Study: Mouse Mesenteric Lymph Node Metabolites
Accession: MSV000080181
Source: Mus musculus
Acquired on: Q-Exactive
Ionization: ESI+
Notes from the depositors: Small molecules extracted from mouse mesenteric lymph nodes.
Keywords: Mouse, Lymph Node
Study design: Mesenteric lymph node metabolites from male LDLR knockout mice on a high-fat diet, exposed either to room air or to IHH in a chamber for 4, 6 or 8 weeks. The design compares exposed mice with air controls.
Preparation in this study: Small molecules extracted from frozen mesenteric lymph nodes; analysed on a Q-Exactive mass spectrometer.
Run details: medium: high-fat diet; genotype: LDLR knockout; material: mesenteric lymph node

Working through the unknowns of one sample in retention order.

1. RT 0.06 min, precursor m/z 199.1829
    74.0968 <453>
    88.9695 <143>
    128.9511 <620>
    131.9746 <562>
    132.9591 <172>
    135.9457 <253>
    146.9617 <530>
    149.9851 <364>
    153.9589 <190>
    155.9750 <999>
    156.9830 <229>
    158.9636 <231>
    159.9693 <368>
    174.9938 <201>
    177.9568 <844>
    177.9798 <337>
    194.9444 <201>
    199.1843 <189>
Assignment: No confident formula. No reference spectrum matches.

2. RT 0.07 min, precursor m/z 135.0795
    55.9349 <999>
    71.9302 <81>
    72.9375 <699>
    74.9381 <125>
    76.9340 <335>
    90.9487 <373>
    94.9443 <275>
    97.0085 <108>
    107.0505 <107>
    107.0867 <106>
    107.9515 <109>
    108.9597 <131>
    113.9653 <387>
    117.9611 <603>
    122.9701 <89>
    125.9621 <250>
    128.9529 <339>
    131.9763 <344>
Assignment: Best ion formula, uncertain: C9H11O+. This spectrum alone may not be enough to confirm it. Some main peaks are unassigned, so the spectrum may be mixed.

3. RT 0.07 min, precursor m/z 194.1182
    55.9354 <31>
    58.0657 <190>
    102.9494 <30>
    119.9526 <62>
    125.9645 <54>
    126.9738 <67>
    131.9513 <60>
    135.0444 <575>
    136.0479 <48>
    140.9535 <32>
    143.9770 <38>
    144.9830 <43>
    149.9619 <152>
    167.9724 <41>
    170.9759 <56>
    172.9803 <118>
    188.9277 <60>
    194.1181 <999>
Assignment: Ion C11H16NO2+, likely [M+H]+ of C11H15NO2; structure open. A better scan would help confirm this.
Fragment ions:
- 58.0657: C3H8N+ loss of C8H8O2
- 135.0444: C8H7O2+ loss of C3H9N
- 194.1181: C11H16NO2+ (precursor)

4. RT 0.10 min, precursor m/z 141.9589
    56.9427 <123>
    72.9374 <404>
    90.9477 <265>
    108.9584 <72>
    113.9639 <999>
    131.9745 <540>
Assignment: Likely inorganic or metal-containing ion.

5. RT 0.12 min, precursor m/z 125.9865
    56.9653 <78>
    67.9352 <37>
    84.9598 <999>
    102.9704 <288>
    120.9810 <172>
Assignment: Probably not a sample metabolite as such: calcium adduct ion, CaC3H4NO2+.

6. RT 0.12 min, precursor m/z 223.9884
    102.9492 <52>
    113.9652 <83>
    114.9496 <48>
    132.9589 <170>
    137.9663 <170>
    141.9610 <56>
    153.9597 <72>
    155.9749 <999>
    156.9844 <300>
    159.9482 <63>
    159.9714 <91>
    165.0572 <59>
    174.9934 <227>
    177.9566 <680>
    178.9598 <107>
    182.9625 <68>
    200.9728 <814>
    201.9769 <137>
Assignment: Likely inorganic or metal-containing ion.

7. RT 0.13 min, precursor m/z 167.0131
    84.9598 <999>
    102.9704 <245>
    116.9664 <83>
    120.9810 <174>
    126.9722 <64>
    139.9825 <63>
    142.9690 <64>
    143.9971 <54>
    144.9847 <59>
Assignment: Likely inorganic or metal-containing ion.

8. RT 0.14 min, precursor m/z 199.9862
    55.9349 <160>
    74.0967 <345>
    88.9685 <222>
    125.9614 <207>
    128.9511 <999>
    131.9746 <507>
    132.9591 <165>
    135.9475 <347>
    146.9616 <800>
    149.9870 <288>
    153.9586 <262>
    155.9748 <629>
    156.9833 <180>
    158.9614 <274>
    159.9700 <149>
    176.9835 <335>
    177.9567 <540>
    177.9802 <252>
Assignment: Likely inorganic or metal-containing ion.
